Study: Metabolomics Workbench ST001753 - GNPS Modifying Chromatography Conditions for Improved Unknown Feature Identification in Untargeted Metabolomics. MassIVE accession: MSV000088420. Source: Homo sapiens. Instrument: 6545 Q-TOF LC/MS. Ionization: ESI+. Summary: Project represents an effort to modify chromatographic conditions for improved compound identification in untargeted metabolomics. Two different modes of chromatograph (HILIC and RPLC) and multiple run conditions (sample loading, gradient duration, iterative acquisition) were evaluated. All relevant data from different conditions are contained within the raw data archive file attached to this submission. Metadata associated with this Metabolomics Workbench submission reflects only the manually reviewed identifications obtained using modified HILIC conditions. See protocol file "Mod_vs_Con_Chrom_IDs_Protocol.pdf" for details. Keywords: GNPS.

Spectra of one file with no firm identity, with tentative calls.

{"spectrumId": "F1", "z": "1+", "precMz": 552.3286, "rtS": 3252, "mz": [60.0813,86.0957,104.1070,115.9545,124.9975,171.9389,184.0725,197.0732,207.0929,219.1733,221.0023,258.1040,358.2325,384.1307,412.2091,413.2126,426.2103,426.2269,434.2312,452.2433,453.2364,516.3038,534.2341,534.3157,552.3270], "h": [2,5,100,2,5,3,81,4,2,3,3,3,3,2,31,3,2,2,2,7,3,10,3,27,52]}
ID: Tentatively the lipid LPC 18:2;O2 (C26H50NO9P, [M+H]+).
Peak formulas, by exact mass: m/z 86.0957 C5H12N+ | m/z 104.1070 C5H14NO+ | m/z 184.0725 C5H15NO4P+ | m/z 412.2091 C17H35NO8P+ | m/z 452.2433 C20H39NO8P+ | m/z 516.3038 C26H47NO7P+ | m/z 534.3157 C26H49NO8P+ | m/z 552.3270 C26H51NO9P+ precursor

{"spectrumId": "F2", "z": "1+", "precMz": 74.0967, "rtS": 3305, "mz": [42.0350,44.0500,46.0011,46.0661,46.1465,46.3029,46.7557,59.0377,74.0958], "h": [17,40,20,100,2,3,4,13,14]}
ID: Ion formula C4H12N+; adduct and structure open. Possibly formed in the source.
Peak formulas, by exact mass: m/z 44.0500 C2H6N+ | m/z 46.0661 C2H8N+ | m/z 74.0958 C4H12N+ precursor

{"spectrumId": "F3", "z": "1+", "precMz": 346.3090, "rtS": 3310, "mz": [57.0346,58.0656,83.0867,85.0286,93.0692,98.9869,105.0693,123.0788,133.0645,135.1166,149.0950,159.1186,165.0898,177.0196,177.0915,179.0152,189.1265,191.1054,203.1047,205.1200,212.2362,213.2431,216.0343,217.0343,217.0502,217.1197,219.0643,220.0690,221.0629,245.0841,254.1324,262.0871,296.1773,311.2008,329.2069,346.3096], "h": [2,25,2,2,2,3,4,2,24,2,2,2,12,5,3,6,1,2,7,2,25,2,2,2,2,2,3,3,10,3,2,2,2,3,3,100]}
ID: Tentative formulas, best first: C23H40NO+, score 0.38. Small ions: 135.1166 C10H15+, 85.0286 C4H5O2+, 83.0867 C6H11+, 58.0656 C3H8N+, 57.0346 C3H5O+.

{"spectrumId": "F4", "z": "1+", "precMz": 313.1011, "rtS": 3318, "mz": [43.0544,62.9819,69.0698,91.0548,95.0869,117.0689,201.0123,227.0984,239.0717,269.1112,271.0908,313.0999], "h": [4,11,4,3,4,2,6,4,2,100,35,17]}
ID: Tentative formulas, best first: C17H17N2O2S+, score 0.41; C13H17N2O7+, score 0.36; C11H18N2NaO7+, score 0.17. Losses from the precursor: C2H2O to 271.0908, CO2 to 269.1112.

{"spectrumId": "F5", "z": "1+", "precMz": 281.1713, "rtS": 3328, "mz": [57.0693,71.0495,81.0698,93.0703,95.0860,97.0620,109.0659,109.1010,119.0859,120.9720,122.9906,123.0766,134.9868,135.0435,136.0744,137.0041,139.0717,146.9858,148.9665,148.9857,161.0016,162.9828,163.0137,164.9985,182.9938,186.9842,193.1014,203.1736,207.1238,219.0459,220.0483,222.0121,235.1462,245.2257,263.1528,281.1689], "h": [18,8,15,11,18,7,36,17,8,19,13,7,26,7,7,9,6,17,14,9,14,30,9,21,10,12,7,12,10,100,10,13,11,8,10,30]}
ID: Small ions: 109.1010 C8H13+, 109.0659 C7H9O+, 95.0860 C7H11+, 93.0703 C7H9+, 81.0698 C6H9+, 57.0693 C4H9+.

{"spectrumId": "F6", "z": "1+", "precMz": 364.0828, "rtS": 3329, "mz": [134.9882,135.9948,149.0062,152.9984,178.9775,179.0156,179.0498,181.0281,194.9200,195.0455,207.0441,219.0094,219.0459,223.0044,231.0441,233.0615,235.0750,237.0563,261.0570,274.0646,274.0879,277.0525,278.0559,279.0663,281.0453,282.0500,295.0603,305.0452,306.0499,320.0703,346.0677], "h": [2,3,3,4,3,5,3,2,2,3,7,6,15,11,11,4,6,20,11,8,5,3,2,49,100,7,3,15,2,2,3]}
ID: Tentative formulas, best first: C17H18NO6S+, score 0.15.

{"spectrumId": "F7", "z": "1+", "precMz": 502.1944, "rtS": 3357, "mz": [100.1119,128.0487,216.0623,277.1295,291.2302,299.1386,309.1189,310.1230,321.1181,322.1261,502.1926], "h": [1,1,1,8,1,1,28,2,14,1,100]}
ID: Tentative composition C26H29N3NaO6+. Class: Tetrapyrroles and derivatives.
Chance of each structure for C26H29N3O6 [M+Na]+: 21% C=CC1=C(C)C(=Cc2[nH]c(Cc3[nH]c(C=O)c(C)c3CCC(=O)O)c(CCC(=O)O)c2C)NC1=O | 17% C=CC1=C(C)C(=O)NC1=Cc1[nH]c(Cc2[nH]c(C=O)c(C)c2CCC(=O)O)c(CCC(=O)O)c1C | 62% none of these
Peak formulas, by exact mass: m/z 277.1295 C16H18N2NaO+ | m/z 309.1189 C16H18N2NaO3+ | m/z 502.1926 C26H29N3NaO6+ precursor

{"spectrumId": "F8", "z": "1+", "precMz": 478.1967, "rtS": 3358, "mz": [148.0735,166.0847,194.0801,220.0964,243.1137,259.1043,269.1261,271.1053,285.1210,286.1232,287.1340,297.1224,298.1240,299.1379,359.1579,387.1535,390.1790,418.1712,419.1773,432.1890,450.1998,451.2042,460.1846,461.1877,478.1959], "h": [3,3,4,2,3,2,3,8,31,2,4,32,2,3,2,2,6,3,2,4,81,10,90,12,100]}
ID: Ion C26H28N3O6+, likely [M+H]+ of C26H27N3O6; structure open. Class: Tetrapyrroles and derivatives.
Chance of each structure for C26H27N3O6 [M+H]+: 6% C=CC1=C(C)C(=O)N=C1C=c1[nH]c(=Cc2[nH]c(C=O)c(C)c2CCC(=O)O)c(CCC(=O)O)c1C (in silico) | 6% C=CC1=C(C)C(C=c2[nH]c(=Cc3[nH]c(C=O)c(C)c3CCC(=O)O)c(CCC(=O)O)c2C)=NC1=O (in silico) | 88% none of these
Peak formulas, by exact mass: m/z 194.0801 C10H12NO3+ | m/z 271.1053 C15H15N2O3+ | m/z 285.1210 C16H17N2O3+ | m/z 297.1224 C17H17N2O3+ | m/z 390.1790 C23H24N3O3+ | m/z 432.1890 C25H26N3O4+ | m/z 450.1998 C25H28N3O5+ | m/z 460.1846 C26H26N3O5+ | m/z 478.1959 C26H28N3O6+ precursor

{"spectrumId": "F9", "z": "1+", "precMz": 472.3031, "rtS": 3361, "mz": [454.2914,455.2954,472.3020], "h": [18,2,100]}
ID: Tentative composition C26H43NNaO5+.
Chance of each structure for C26H43NO5 [M+Na]+: 30% glycodeoxycholic acid, CC(CCC(=O)NCC(=O)O)C1CCC2C3CCC4CC(O)CCC4(C)C3CC(O)C12C | 70% none of these
Peak formulas, by exact mass: m/z 454.2914 C26H41NNaO4+ | m/z 472.3020 C26H43NNaO5+ precursor

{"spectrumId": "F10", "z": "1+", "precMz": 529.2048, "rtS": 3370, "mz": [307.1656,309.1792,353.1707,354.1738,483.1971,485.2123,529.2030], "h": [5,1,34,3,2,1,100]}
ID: Ion C26H34NaO10+, likely [M+Na]+ of C26H34O10; structure open. Another ion of the same compound would help confirm this.
Peak formulas, by exact mass: m/z 353.1707 C20H26NaO4+ | m/z 483.1971 C25H32NaO8+ | m/z 529.2030 C26H34NaO10+ precursor

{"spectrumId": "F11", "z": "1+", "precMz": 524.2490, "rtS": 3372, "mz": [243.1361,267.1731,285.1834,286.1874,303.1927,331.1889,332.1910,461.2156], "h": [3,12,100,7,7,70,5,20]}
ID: Ion C26H38NO10+, likely [M+NH4]+ of C26H34O10; structure open.
Peak formulas, by exact mass: m/z 267.1731 C19H23O+ | m/z 285.1834 C19H25O2+ | m/z 303.1927 C19H27O3+ | m/z 331.1889 C20H27O4+ | m/z 461.2156 C25H33O8+

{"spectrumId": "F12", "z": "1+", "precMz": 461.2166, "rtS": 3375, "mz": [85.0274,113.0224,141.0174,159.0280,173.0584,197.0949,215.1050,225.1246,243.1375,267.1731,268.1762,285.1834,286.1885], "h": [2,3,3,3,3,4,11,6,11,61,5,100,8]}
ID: Ion C25H33O8+, likely [M+H]+ of C25H32O8; structure open.
Peak formulas, by exact mass: m/z 215.1050 C14H15O2+ | m/z 243.1375 C16H19O2+ | m/z 267.1731 C19H23O+ | m/z 285.1834 C19H25O2+

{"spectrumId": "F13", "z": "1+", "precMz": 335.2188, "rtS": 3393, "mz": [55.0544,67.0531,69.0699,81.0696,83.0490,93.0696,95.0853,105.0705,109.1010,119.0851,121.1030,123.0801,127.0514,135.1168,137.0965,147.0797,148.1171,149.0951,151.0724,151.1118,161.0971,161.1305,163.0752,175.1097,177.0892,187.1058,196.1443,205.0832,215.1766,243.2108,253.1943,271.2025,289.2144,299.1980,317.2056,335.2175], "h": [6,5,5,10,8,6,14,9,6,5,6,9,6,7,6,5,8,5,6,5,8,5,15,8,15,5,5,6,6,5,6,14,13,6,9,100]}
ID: Tentative composition C18H32NaO4+. Another ion of the same compound would help confirm this.
Peak formulas, by exact mass: m/z 55.0544 C4H7+ | m/z 69.0699 C5H9+ | m/z 81.0696 C6H9+ | m/z 83.0490 C5H7O+ | m/z 93.0696 C7H9+ | m/z 95.0853 C7H11+ | m/z 105.0705 C8H9+ | m/z 109.1010 C8H13+ | m/z 119.0851 C9H11+ | m/z 123.0801 C8H11O+ | m/z 135.1168 C10H15+ | m/z 137.0965 C9H13O+ | m/z 147.0797 C10H11O+ | m/z 149.0951 C10H13O+ | m/z 151.0724 C7H12NaO2+ | m/z 151.1118 C10H15O+ | m/z 161.0971 C11H13O+ | m/z 163.0752 C10H11O2+ | m/z 205.0832 C10H14NaO3+ | m/z 243.2108 C18H27+ | m/z 271.2025 C17H28NaO+ | m/z 289.2144 C17H30NaO2+ | m/z 317.2056 C18H30NaO3+ | m/z 335.2175 C18H32NaO4+ precursor

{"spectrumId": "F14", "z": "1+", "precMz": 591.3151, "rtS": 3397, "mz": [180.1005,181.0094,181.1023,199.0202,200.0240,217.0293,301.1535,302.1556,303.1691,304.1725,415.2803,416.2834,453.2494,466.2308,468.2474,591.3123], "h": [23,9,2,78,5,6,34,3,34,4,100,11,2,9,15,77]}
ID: Likely CC(CCC(=O)O)C1CCC2C3C(O)CC4CC(OC5OC(C(=O)O)C(O)C(O)C5O)CCC4(C)C3CCC12C or a close isomer (C30H48O10, [M+Na]+).
Chance of each structure for C30H48O10 [M+Na]+: 27% chenodeoxycholoyl-24-O-(beta-glucuronate), CC(CCC(=O)OC1OC(C(=O)O)C(O)C(O)C1O)C1CCC2C3C(O)CC4CC(O)CCC4(C)C3CCC12C | 12% hyodeoxycholate 6-O-(beta-glucuronate), CC(CCC(=O)O)C1CCC2C3CC(OC4OC(C(=O)O)C(O)C(O)C4O)C4CC(O)CCC4(C)C3CCC12C | 8% CC(CCC(=O)O)C1CCC2C3C(O)CC4CC(OC5OC(C(=O)O)C(O)C(O)C5O)CCC4(C)C3CCC12C | 5% hyodeoxycholoyl-24-O-(beta-glucuronate), CC(CCC(=O)OC1OC(C(=O)O)C(O)C(O)C1O)C1CCC2C3CC(O)C4CC(O)CCC4(C)C3CCC12C | 48% none of these
Peak formulas, by exact mass: m/z 181.0094 C6H6NaO5+ | m/z 199.0202 C6H8NaO6+ | m/z 415.2803 C24H40NaO4+ | m/z 591.3123 C30H48NaO10+ precursor

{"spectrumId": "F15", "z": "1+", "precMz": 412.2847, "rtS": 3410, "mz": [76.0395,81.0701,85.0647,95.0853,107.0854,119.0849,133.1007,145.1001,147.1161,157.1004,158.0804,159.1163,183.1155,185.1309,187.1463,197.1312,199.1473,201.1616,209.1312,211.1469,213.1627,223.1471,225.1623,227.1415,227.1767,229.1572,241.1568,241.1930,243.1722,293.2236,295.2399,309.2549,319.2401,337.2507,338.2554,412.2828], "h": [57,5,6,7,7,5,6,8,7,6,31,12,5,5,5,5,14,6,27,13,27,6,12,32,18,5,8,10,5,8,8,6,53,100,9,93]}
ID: Ion C26H38NO3+, likely [M+H-2H2O]+ of C26H41NO5; structure open. Class: Steroids and steroid derivatives.
Peak formulas, by exact mass: m/z 76.0395 C2H6NO2+ | m/z 81.0701 C6H9+ | m/z 85.0647 C5H9O+ | m/z 95.0853 C7H11+ | m/z 107.0854 C8H11+ | m/z 119.0849 C9H11+ | m/z 133.1007 C10H13+ | m/z 145.1001 C11H13+ | m/z 147.1161 C11H15+ | m/z 157.1004 C12H13+ | m/z 158.0804 C7H12NO3+ | m/z 159.1163 C12H15+ | m/z 183.1155 C14H15+ | m/z 185.1309 C14H17+ | m/z 187.1463 C14H19+ | m/z 197.1312 C15H17+ | m/z 199.1473 C15H19+ | m/z 201.1616 C15H21+ | m/z 209.1312 C16H17+ | m/z 211.1469 C16H19+ | m/z 213.1627 C16H21+ | m/z 223.1471 C17H19+ | m/z 225.1623 C17H21+ | m/z 227.1415 C16H19O+ | m/z 229.1572 C16H21O+ | m/z 241.1568 C17H21O+ | m/z 241.1930 C18H25+ | m/z 243.1722 C17H23O+ | m/z 293.2236 C22H29+ | m/z 295.2399 C22H31+ | m/z 309.2549 C23H33+ | m/z 319.2401 C24H31+ | m/z 337.2507 C24H33O+ | m/z 412.2828 C26H38NO3+ precursor
